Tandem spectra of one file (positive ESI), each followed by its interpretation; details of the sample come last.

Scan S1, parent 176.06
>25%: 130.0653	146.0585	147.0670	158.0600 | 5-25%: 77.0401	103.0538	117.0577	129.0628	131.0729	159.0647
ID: Likely inorganic or metal-containing ion. A better scan would help confirm this. RT 126 s.

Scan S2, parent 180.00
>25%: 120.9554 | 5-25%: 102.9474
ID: Likely inorganic or metal-containing ion. A better scan would help confirm this. RT 130 s.

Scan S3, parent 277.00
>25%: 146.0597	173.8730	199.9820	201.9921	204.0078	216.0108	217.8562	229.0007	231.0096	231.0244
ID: Likely inorganic or metal-containing ion. A better scan would help confirm this. RT 125 s.

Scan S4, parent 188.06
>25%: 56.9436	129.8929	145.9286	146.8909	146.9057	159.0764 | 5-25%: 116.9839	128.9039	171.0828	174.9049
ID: Likely inorganic or metal-containing ion. A better scan would help confirm this. RT 119 s.

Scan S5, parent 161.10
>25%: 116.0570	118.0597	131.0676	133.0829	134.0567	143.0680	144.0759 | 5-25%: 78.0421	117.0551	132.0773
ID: Likely inorganic or metal-containing ion. A better scan would help confirm this. RT 125 s.

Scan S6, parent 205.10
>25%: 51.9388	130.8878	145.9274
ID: Likely inorganic or metal-containing ion. A better scan would help confirm this. RT 132 s.

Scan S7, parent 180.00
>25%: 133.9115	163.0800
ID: Likely inorganic or metal-containing ion. A better scan would help confirm this. RT 126 s.

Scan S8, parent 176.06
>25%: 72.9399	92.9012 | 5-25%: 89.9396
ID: Likely inorganic or metal-containing ion. A better scan would help confirm this. RT 122 s.

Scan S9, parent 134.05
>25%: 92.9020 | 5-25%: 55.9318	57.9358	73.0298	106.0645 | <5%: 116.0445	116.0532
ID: Likely inorganic or metal-containing ion. The spectrum may be mixed. RT 124 s.

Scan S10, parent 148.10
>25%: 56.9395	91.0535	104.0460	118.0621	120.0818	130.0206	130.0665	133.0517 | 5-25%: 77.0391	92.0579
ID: Likely inorganic or metal-containing ion. A better scan would help confirm this. RT 124 s.

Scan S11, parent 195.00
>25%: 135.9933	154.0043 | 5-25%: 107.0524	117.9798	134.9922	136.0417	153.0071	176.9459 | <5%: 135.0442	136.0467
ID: Likely inorganic or metal-containing ion. A better scan would help confirm this. The spectrum may be mixed. RT 118 s.

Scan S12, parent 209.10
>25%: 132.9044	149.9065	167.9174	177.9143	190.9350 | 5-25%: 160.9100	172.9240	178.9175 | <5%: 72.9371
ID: Likely inorganic or metal-containing ion. RT 116 s.

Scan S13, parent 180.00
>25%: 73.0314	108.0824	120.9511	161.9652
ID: Likely inorganic or metal-containing ion. A better scan would help confirm this. RT 123 s.

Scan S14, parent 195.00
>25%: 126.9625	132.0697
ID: Likely inorganic or metal-containing ion. A better scan would help confirm this. The spectrum may be mixed. RT 126 s.

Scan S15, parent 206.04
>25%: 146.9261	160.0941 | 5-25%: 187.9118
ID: Likely inorganic or metal-containing ion. A better scan would help confirm this. RT 134 s.

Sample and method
Instrument: ABI Sciex 5600 TripleTOF
Preparation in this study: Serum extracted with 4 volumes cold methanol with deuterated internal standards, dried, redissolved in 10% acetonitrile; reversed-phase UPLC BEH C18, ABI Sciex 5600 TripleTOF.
Run type: standard
Run details: material: Blood (serum); chromatography: Reversed phase; ACQUITY UPLC BEH C18 (100 x 2.1mm,1.7um)
Dataset: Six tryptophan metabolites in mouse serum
